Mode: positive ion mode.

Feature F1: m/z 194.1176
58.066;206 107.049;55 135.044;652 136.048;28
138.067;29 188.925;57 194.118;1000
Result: Tentatively (4-carboxyphenyl)methyl-trimethylazanium, C[N+](C)(C)Cc1ccc(C(=O)O)cc1 or a related isomer (C11H16NO2, [M]+). Retention 0.0 min.
Candidates for C11H16NO2 [M]+, with the chance of each: (4-carboxyphenyl)methyl-trimethylazanium, C[N+](C)(C)Cc1ccc(C(=O)O)cc1 (0.34); (3-carboxyphenyl)methyl-trimethylazanium, C[N+](C)(C)Cc1cccc(C(=O)O)c1 (0.06); not listed (0.60)
Peaks: 58.066: C3H8N+ loss of C8H8O2; 107.049: C7H7O+ loss of C4H9NO; 135.044: C8H7O2+ loss of C3H9N; 194.118: C11H16NO2+ precursor

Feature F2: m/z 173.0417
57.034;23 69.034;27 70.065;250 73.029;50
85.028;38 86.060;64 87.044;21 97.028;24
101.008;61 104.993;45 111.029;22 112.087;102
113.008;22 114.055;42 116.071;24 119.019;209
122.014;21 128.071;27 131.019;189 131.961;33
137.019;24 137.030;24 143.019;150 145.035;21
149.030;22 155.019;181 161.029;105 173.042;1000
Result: By mass alone: 87.044 C4H7O2+, 73.029 C3H5O2+, 57.034 C3H5O+. Formula: undetermined. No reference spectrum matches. Retention 0.2 min.

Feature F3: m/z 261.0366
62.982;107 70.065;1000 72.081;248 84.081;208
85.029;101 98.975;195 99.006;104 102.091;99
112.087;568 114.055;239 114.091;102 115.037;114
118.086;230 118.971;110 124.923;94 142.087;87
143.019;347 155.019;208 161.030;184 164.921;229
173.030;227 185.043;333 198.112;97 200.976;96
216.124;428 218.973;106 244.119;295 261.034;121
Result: By mass alone: 114.055 C5H8NO2+, 112.087 C5H10N3+, 85.029 C4H5O2+, 84.081 C5H10N+. Often a marker: 84.081 (lysine or pipecolate immonium); isomers are possible. Formula: undetermined. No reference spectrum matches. Retention 0.3 min.

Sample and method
Instrument: Q Exactive
This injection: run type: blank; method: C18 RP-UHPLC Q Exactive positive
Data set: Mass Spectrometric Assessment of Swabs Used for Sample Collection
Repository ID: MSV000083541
